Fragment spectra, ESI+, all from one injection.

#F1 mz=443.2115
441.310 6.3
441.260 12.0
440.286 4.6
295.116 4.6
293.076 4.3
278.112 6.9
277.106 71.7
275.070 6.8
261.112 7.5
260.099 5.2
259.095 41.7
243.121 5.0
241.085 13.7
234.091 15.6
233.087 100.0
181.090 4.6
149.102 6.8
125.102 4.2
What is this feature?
Tentative formulas, best first: C23H31N4O3S+ (82% of fragment height). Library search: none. It comes off at 240 s.

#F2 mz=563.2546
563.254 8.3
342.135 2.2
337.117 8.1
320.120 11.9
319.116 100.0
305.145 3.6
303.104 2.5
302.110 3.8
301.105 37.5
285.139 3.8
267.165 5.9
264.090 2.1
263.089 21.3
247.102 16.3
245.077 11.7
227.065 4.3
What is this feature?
Tentative formulas, best first: C26H45O9P2+ (100% of fragment height). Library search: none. It comes off at 206 s.

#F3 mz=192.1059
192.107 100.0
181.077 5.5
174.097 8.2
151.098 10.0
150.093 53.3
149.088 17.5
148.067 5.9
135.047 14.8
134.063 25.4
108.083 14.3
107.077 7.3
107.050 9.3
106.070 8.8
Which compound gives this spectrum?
Mass differences fit H2O to 174.097. Tentative formulas, best first: C8H18NO2S+ (69% of fragment height). Top candidate: [M+H]+ of C8H17NO2S. Under C8H18NO2S+: fragment formulas: 174.097 C8H16NOS+, 150.093 C6H16NOS+, 135.047 C5H11O2S+, 134.063 C5H12NOS+, 108.083 C7H10N+, 106.070 C4H12NS+. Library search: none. It comes off at 149 s.

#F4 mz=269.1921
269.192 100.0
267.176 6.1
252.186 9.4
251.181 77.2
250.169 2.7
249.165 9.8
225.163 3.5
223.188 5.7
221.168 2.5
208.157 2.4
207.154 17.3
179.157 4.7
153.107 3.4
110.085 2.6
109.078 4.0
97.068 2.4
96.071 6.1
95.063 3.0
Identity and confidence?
Mass differences fit H2O to 251.181. Tentative formulas, best first: C19H25O+ (44% of fragment height). Under C19H25O+: assigned ions: 251.181 C19H23+, 225.163 C17H21+. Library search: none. It comes off at 162 s.

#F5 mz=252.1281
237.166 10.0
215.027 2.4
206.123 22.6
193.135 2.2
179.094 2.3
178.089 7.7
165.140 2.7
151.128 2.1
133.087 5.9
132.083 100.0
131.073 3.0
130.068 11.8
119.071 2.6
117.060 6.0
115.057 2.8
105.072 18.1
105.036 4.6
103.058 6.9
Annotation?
Mass differences fit CH2O2 to 206.123. Tentative formulas, best first: C10H22NO4S+ (77% of fragment height). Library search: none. It comes off at 136 s.

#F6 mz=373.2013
373.200 3.8 C17H29N2O7+ (precursor)
212.146 11.3 C15H18N+
211.146 100.0 C11H19N2O2+
194.135 5.1
193.135 42.9 C11H17N2O+
173.080 4.5 C8H13O4+
149.060 20.4 C9H9O2+
105.035 8.6 C7H5O+
Best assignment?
Tentative composition C17H29N2O7+. It comes off at 98 s.

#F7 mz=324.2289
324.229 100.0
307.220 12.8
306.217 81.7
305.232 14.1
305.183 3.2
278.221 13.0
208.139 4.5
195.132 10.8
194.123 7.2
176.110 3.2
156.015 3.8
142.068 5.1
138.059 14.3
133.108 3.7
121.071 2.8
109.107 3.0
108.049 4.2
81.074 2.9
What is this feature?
Mass differences fit H2O to 306.217, CH2O2 to 278.221. Formula: undetermined. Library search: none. It comes off at 258 s.

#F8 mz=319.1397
302.113 14.9 C15H16N3O4+ (NH3 lost)
284.106 6.5 C15H14N3O3+ (H2O + NH3 lost)
257.110 16.6
256.106 100.0 C14H14N3O2+ (CH5NO2 lost)
255.120 22.0
229.114 6.8
228.110 45.1
227.128 9.4
214.094 48.7
200.113 11.0
188.077 40.9
166.056 11.1
162.060 18.0
160.081 7.4
149.065 8.3
138.060 8.6
136.080 12.0
105.037 11.9
Which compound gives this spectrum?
Likely formula C15H18N4O4 ([M+H]+, ion C15H19N4O4+). This scan alone may not settle the call. It comes off at 234 s.

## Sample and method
Sample origin: Homo sapiens
Instrument: maXis
Preparation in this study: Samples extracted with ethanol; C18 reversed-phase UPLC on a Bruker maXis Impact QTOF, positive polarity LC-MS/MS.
Method: C18 RP-UPLC maXis Impact positive mode
Clinical group: healthy late preterm infant
Material: feces
